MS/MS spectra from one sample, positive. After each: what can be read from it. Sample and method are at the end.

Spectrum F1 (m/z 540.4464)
mass=89.061;height=7  mass=133.086;height=14  mass=177.111;height=7  mass=221.138;height=2  mass=283.175;height=2(C12H27O7+)  mass=327.201;height=56(C14H31O8+)  mass=523.419;height=13(C28H59O8+)  mass=540.446;height=100(C28H62NO8+ precursor)
Assignment: Ion C28H62NO8+, likely [M+NH4]+ of C28H58O8; structure open. RT = 141 s.
Structure candidates for C28H58O8 [M+NH4]+, most likely first: CCCCCCCCCCCCCCOCCOCCOCCOCCOCCOCCOCCO 0.26; CCCCCCCCCCCCC(C)OCCOCCOCCOCCOCCOCCOCCO (in silico) 0.06; other 0.68

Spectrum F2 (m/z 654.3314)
mass=525.179;height=11(C25H35O8P2+)  mass=581.241;height=36(C29H43O8P2+)  mass=637.302;height=100(C33H51O8P2+)  mass=654.330;height=18(C33H54NO8P2+ precursor)
Assignment: [M+NH4]+ of C33H50O8P2; best candidate, uncertain: CC(C)(C)c1ccc(OP2(=O)OCC3(CO2)COP(=O)(Oc2ccc(C(C)(C)C)cc2C(C)(C)C)OC3)c(C(C)(C)C)c1. RT = 150 s.
Structure candidates for C33H50O8P2 [M+NH4]+, most likely first: CC(C)(C)c1ccc(OP2(=O)OCC3(CO2)COP(=O)(Oc2ccc(C(C)(C)C)cc2C(C)(C)C)OC3)c(C(C)(C)C)c1 0.63; other 0.37

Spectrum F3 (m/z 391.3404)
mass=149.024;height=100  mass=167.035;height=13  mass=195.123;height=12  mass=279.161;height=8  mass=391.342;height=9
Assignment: Composition C22H47O5+; not identified further. This ion alone may not settle the call. RT = 153 s

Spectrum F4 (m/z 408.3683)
mass=89.061;height=16  mass=133.086;height=20  mass=177.112;height=7  mass=195.123;height=100(C8H19O5+)  mass=391.343;height=68(C22H47O5+)  mass=408.370;height=51(C22H50NO5+ precursor)
Assignment: [M+NH4]+ of C22H46O5; a weak lead is 2-[2-[2-(2-tetradecoxyethoxy)ethoxy]ethoxy]ethanol, CCCCCCCCCCCCCCOCCOCCOCCOCCO or something close to it. RT = 153 s.
Structure candidates for C22H46O5 [M+NH4]+, most likely first: 2-[2-[2-(2-tetradecoxyethoxy)ethoxy]ethoxy]ethanol, CCCCCCCCCCCCCCOCCOCCOCCOCCO 0.51; other 0.49

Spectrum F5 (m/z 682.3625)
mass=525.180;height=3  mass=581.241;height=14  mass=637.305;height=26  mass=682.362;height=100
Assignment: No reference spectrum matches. Candidate ion formulas, none certain: C31H56NO15+, score 0.35. Mass differences fit C2H7N to 637.305. RT = 155 s

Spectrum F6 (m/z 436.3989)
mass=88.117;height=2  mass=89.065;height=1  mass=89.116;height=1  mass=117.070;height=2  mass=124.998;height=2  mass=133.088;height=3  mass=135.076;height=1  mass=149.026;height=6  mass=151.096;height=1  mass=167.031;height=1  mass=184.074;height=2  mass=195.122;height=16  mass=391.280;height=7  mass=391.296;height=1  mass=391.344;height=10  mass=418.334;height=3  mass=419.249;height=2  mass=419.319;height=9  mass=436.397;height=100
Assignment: Tentative composition C24H54NO5+. RT = 156 s

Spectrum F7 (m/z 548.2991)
mass=119.086;height=37(C9H11+)  mass=133.065;height=8(C9H9O+)  mass=263.128;height=13(C15H19O4+)  mass=307.117;height=5(C16H19O6+)  mass=397.200;height=13(C24H29O5+)  mass=411.179;height=6(C24H27O6+)  mass=531.273;height=100(C33H39O6+)  mass=548.298;height=10(C33H42NO6+ precursor)
Assignment: Ion C33H42NO6+, likely [M+NH4]+ of C33H38O6; structure open. RT = 156 s

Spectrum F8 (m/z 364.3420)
mass=89.061;height=20  mass=133.086;height=8  mass=151.096;height=100(C6H15O4+)  mass=347.316;height=34(C20H43O4+)  mass=364.342;height=41(C20H46NO4+ precursor)
Assignment: Likely 2-[2-(2-tetradecoxyethoxy)ethoxy]ethanol, CCCCCCCCCCCCCCOCCOCCOCCO or a close isomer (C20H42O4, [M+NH4]+). RT = 158 s.
Structure candidates for C20H42O4 [M+NH4]+, most likely first: 2-[2-(2-tetradecoxyethoxy)ethoxy]ethanol, CCCCCCCCCCCCCCOCCOCCOCCO 0.72; other 0.28

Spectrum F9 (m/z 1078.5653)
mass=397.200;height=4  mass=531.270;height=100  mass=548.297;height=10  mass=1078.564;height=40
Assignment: Tentative composition C66H80NO12+. This ion alone may not settle the call. Much of the strong signal is not assigned to this ion. RT = 160 s

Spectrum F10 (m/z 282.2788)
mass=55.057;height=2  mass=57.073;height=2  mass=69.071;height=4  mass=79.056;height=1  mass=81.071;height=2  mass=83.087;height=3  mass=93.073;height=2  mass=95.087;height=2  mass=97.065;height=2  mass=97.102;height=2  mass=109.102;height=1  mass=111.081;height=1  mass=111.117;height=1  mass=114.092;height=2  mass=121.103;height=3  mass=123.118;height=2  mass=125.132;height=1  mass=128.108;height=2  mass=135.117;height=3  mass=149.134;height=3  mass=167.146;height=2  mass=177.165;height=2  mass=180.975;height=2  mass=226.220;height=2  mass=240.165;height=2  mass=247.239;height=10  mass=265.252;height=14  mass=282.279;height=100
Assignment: Composition C18H36NO+; not identified further. A better scan would help confirm this. RT = 161 s

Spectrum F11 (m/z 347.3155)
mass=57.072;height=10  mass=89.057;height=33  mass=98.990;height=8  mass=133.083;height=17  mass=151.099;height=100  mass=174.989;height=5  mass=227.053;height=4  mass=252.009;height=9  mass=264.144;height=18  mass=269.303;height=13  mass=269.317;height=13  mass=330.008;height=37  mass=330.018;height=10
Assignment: Composition C20H43O4+; not identified further. This ion alone may not settle the call. RT = 161 s

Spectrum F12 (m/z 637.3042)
mass=337.024;height=8  mass=393.086;height=9(C15H23O8P2+)  mass=469.116;height=6(C21H27O8P2+)  mass=525.179;height=25(C25H35O8P2+)  mass=581.241;height=69(C29H43O8P2+)  mass=637.303;height=100(C33H51O8P2+ precursor)
Assignment: Tentative composition C33H51O8P2+. This ion alone may not settle the call. RT = 161 s

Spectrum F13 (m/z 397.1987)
mass=88.113;height=2  mass=107.085;height=3(C8H11+)  mass=119.086;height=54(C9H11+)  mass=129.058;height=2  mass=133.064;height=5(C9H9O+)  mass=135.081;height=5(C9H11O+)  mass=216.950;height=2  mass=263.126;height=19(C15H19O4+)  mass=276.935;height=3  mass=296.188;height=2  mass=337.292;height=7  mass=397.200;height=100(C24H29O5+ precursor)
Assignment: Composition C24H29O5+; not identified further. RT = 164 s.
Structure candidates for C24H30O6 [M+H-H2O]+, most likely first: Dimethyldibenzylidene sorbitol, Cc1ccc(C2OC3COC(c4ccc(C)c(C)c4)OC3C(C(O)CO)O2)cc1C 0.21; Cc1ccc(C)c(C2OC3COC(c4cc(C)ccc4C)OC3C(C(O)CO)O2)c1 0.04; other 0.75

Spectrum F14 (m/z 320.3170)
mass=89.061;height=37  mass=107.071;height=100(C4H11O3+)  mass=303.290;height=87(C18H39O3+)  mass=320.315;height=38(C18H42NO3+ precursor)
Assignment: [M+NH4]+ of C18H38O3; a weak lead is 2-(2-tetradecoxyethoxy)ethanol, CCCCCCCCCCCCCCOCCOCCO or something close to it. RT = 166 s.
Structure candidates for C18H38O3 [M+NH4]+, most likely first: 2-(2-tetradecoxyethoxy)ethanol, CCCCCCCCCCCCCCOCCOCCO 0.62; other 0.38

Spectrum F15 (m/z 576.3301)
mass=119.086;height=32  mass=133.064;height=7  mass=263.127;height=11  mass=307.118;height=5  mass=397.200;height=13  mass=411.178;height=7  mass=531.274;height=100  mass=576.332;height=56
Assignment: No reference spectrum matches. Candidate ion formulas, none certain: C28H51NO9P+, score 0.33; C35H46NO6+, score 0.13. Mass differences fit C2H7N to 531.274. Low-mass fragments fit 119.086 C9H11+. RT = 167 s

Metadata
Source: Rattus norvegicus
Method: RP LC-QTOF
Treatment: 8 weeks exercise training
Sex: Female
Strain: high responder to training (HRT)
Material: plasma
Time: 106 week of age
Title: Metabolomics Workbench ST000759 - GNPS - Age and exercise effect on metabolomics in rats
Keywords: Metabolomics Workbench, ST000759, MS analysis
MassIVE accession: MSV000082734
